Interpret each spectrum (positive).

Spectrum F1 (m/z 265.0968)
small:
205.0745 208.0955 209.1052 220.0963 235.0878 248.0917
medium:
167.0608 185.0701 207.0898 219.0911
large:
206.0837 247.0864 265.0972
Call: Likely Perlolyrine, OCc1ccc(-c2nccc3c2[nH]c2ccccc23)o1 (C16H12N2O2, [M+H]+). Eluted at 222 s.
Candidates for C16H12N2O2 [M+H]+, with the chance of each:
Perlolyrine, OCc1ccc(-c2nccc3c2[nH]c2ccccc23)o1 (0.74)
none of these (0.26)
Peak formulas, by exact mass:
265.0972 C16H13N2O2+ precursor
247.0864 C16H11N2O+
219.0911 C15H11N2+
206.0837 C14H10N2+•
185.0701 C11H9N2O+
167.0608 C11H7N2+

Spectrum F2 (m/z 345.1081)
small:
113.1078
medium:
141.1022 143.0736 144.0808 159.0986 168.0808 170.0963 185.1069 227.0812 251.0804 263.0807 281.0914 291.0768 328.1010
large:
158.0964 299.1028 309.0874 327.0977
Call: Ion C17H17N2O6+, likely [M+H]+ of C17H16N2O6; structure open. This scan alone may not settle the call. Eluted at 232 s.
Peak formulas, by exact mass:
327.0977 C17H15N2O5+
309.0874 C17H13N2O4+
299.1028 C16H15N2O4+
291.0768 C17H11N2O3+
281.0914 C16H13N2O3+
263.0807 C16H11N2O2+
227.0812 C13H11N2O2+
185.1069 C12H13N2+
170.0963 C12H12N+
168.0808 C12H10N+
158.0964 C11H12N+
144.0808 C10H10N+
143.0736 C10H9N+•

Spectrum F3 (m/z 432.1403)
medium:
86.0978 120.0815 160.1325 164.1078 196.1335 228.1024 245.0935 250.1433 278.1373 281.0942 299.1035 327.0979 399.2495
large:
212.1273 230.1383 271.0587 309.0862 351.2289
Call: Composition C20H22N3O8+; not identified further. This scan alone may not settle the call. Eluted at 231 s.

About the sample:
Source given for the study: food metagenome
MS platform: maXis
Preparation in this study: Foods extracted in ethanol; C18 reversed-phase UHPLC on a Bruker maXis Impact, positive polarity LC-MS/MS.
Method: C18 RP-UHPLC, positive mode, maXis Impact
Dose: 10x dilution
Extract: ethanol
Material: food
Project: FOOD Project - Plate 1
